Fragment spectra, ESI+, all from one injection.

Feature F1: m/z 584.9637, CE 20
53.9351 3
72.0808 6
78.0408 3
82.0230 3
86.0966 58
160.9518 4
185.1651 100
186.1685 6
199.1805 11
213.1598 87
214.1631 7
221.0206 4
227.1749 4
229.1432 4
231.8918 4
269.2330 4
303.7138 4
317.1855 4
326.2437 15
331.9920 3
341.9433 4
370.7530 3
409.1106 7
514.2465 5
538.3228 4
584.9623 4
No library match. No formula scored well. Small ions: 86.0966 C5H12N+, 72.0808 C4H10N+. Often a marker: 86.0966 (leucine or isoleucine immonium); isomers are possible.

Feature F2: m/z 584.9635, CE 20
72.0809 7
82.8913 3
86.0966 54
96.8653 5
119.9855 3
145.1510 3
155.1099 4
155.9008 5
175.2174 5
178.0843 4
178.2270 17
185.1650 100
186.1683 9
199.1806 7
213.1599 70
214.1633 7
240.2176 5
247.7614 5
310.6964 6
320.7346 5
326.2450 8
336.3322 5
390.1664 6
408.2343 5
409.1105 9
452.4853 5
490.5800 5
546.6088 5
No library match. No formula scored well. Small ions: 86.0966 C5H12N+, 72.0809 C4H10N+. Often a marker: 86.0966 (leucine or isoleucine immonium); isomers are possible.

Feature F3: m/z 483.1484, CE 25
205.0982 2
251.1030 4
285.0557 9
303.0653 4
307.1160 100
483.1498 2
Tentative composition C20H28NaO12+.
Fragment ions: 307.1160 C14H20NaO6+; 483.1498 C20H28NaO12+ (precursor)

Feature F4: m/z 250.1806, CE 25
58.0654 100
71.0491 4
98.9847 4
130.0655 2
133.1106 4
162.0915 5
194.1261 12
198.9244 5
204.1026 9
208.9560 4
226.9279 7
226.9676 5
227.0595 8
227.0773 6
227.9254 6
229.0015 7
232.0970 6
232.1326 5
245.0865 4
Tentatively N,O-Desmethyltramadol, CN(C)CC1CCCCC1(O)c1cccc(O)c1 (C15H23NO2, [M+H]+).
Candidates for C15H23NO2 [M+H]+, with the chance of each: N,O-Desmethyltramadol, CN(C)CC1CCCCC1(O)c1cccc(O)c1, p=0.69; something else, p=0.31
Fragment ions: 58.0654 C3H8N+; 71.0491 C4H7O+; 162.0915 C10H12NO+ loss of C5H12O

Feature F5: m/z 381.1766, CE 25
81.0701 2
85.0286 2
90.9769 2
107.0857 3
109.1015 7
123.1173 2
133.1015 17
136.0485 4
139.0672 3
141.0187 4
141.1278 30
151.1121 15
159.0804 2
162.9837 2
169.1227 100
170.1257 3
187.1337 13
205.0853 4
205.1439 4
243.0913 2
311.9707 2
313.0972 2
Ion C16H29O10+, likely [M+H]+ of C16H28O10; structure open.
Fragment ions: 109.1015 C8H13+; 133.1015 C10H13+; 141.0187 C6H5O4+; 141.1278 C9H17O+; 151.1121 C10H15O+; 169.1227 C10H17O2+; 187.1337 C10H19O3+; 205.0853 C12H13O3+; 205.1439 C10H21O4+

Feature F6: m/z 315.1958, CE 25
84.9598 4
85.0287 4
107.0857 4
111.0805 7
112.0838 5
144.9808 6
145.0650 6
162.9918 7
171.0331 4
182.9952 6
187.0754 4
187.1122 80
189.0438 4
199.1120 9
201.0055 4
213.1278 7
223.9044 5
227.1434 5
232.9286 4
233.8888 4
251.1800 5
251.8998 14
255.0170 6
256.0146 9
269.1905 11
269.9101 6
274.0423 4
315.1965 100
Tentatively CC(C)c1ccc2c(c1)C(=O)CC1C(C)(C(=O)O)CCCC21C or a related isomer (C20H26O3, [M+H]+).
Candidates for C20H26O3 [M+H]+, with the chance of each: CC(C)c1ccc2c(c1)C(=O)CC1C(C)(C(=O)O)CCCC21C, p=0.43; CCc1c(C)ccc2c1C(=O)CC1C(C)(C(=O)O)CCCC21C, p=0.03; something else, p=0.54
Fragment ions: 85.0287 C4H5O2+; 107.0857 C8H11+; 111.0805 C7H11O+; 145.0650 C10H9O+; 187.0754 C12H11O2+; 187.1122 C13H15O+; 199.1120 C14H15O+; 213.1278 C15H17O+; 227.1434 C16H19O+ loss of C4H8O2; 251.1800 C19H23+ loss of CH2O2 + H2O; 269.1905 C19H25O+ loss of CH2O2; 315.1965 C20H27O3+ (precursor)

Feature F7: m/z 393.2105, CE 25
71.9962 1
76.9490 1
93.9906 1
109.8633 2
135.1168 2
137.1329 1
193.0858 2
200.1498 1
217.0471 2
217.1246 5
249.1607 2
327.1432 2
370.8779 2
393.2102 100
Ion formula C16H34NaO9+; adduct and structure open. Another ion of the same compound would help confirm this.

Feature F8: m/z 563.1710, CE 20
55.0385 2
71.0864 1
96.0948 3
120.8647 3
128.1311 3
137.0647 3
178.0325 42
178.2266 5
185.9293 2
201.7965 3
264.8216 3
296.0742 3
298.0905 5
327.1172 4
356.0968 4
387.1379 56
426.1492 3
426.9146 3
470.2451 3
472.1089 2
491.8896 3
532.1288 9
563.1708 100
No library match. No formula scored well. Mass differences fit CH5N to 532.1288, C6H8O6 to 387.1379.

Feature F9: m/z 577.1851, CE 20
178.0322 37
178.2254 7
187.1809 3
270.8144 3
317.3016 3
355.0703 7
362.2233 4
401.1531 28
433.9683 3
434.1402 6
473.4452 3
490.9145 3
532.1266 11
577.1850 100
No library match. Formula candidates: C27H33N2O10S+ 0.11. Mass differences fit C2H7N to 532.1266, C6H8O6 to 401.1531.

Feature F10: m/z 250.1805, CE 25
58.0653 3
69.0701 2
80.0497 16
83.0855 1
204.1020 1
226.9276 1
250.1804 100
Tentatively 10-pyridin-1-ium-1-yldecanoic acid, O=C(O)CCCCCCCCC[n+]1ccccc1 (C15H24NO2, [M]+).
Candidates for C15H24NO2 [M]+, with the chance of each: 10-pyridin-1-ium-1-yldecanoic acid, O=C(O)CCCCCCCCC[n+]1ccccc1, p=0.55; something else, p=0.45
Fragment ions: 58.0653 C3H8N+; 69.0701 C5H9+; 80.0497 C5H6N+; 83.0855 C6H11+; 250.1804 C15H24NO2+ (precursor)

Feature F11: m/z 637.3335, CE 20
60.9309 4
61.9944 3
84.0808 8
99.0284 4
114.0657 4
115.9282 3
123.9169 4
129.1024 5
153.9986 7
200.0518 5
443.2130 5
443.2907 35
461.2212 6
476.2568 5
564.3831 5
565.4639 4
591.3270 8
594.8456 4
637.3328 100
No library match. No formula scored well. Mass differences fit CH2O2 to 591.3270. Small ions: 129.1024 C6H13N2O+, 84.0808 C5H10N+. Often a marker: 84.0808 (lysine or pipecolate immonium); isomers are possible.

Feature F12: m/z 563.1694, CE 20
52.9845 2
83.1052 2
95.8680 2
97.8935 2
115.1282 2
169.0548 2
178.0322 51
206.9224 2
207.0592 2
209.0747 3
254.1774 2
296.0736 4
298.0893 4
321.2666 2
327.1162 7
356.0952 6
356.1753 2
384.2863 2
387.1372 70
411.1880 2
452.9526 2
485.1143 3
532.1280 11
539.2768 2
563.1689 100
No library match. No formula scored well. Mass differences fit CH5N to 532.1280, C6H8O6 to 387.1372.

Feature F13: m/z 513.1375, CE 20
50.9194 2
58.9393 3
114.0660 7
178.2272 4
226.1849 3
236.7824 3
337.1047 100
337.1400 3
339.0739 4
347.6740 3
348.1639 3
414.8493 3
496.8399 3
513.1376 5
Tentative composition C24H26NaO11+.
Candidates for C24H26O11 [M+Na]+, with the chance of each: COc1c(C)c(OC2OC(C(=O)O)C(O)C(O)C2O)c(C)c2c1C(=O)CC(c1cccc(O)c1)O2, p=0.15; something else, p=0.85
Fragment ions: 337.1047 C18H18NaO5+; 513.1376 C24H26NaO11+ (precursor)

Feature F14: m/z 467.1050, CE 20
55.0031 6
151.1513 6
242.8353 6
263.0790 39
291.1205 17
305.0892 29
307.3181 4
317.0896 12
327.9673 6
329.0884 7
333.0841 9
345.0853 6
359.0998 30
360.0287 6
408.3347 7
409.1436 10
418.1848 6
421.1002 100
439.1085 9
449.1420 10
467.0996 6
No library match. Formula candidates: C18H19N4O11+ 0.42. Mass differences fit CH2O2 to 421.1002.

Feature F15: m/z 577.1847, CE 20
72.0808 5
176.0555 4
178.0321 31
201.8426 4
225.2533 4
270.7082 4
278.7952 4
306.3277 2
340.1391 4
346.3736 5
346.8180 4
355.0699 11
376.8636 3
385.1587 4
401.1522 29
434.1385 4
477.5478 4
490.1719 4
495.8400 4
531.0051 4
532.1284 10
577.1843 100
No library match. No formula scored well. Mass differences fit C6H8O6 to 401.1522. Small ions: 72.0808 C4H10N+.

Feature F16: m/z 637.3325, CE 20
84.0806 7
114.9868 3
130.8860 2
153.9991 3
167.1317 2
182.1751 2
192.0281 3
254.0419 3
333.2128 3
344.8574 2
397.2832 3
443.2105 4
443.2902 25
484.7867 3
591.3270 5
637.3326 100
Tentative composition C32H49N2O11+.
Fragment ions: 84.0806 C5H10N+; 153.9991 C2H4NO7+; 254.0419 C11H10O7+•; 397.2832 C22H39NO5+•; 443.2902 C26H39N2O4+; 591.3270 C31H47N2O9+ loss of CH2O2; 637.3326 C32H49N2O11+ (precursor)

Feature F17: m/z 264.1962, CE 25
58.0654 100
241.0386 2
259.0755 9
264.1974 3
Tentatively Tramadol, COc1cccc(C2(O)CCCCC2CN(C)C)c1 (C16H25NO2, [M+H]+).
Candidates for C16H25NO2 [M+H]+, with the chance of each: Tramadol, COc1cccc(C2(O)CCCCC2CN(C)C)c1, p=0.52; Desvenlafaxine, CN(C)CC(c1ccc(O)cc1)C1(O)CCCCC1, p=0.11; CC1CCCC(CN(C)C)C1(O)c1cccc(O)c1, p=0.05; CC1CCC(CN(C)C)C(O)(c2cccc(O)c2)C1, p=0.04; something else, p=0.28
Fragment ions: 58.0654 C3H8N+; 264.1974 C16H26NO2+ (precursor)

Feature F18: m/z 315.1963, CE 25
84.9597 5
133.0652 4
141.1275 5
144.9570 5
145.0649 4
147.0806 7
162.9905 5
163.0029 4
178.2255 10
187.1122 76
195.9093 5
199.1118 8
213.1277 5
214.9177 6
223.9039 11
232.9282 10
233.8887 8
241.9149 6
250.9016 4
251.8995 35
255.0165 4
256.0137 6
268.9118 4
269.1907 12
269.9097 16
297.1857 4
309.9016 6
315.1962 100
[M+H]+ of C20H26O3; probably CC(C)c1ccc2c(c1)C(=O)CC1C(C)(C(=O)O)CCCC21C or a near isomer.
Candidates for C20H26O3 [M+H]+, with the chance of each: CC(C)c1ccc2c(c1)C(=O)CC1C(C)(C(=O)O)CCCC21C, p=0.13; CC(C)c1ccc2c(c1)C(=O)CC1C(C)(OC=O)CCCC21C, p=0.04; C=CCOc1ccc2c(c1)C1(C)CCCC(C)(C(=O)O)C1CC2, p=0.03; something else, p=0.80
Fragment ions: 133.0652 C9H9O+; 141.1275 C9H17O+; 145.0649 C10H9O+; 147.0806 C10H11O+; 187.1122 C13H15O+; 199.1118 C14H15O+; 213.1277 C15H17O+; 269.1907 C19H25O+ loss of CH2O2; 297.1857 C20H25O2+ loss of H2O; 315.1962 C20H27O3+ (precursor)

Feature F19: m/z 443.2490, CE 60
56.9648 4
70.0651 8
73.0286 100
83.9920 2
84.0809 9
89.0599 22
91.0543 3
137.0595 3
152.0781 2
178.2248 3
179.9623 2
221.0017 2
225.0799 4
Ion C19H39O11+, likely [M+H]+ of C19H38O11; structure open. A better scan would help confirm this.
Candidates for C19H38O11 [M+H]+, with the chance of each: O=COCCOCCOCCOCCOCCOCCOCCOCCOCCO (in silico), p=0.12; O=C(O)CCOCCOCCOCCOCCOCCOCCOCCOCCO, p=0.04; something else, p=0.84
Fragment ions: 73.0286 C3H5O2+; 89.0599 C4H9O2+

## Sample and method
Source given for the study: Homo sapiens
Title: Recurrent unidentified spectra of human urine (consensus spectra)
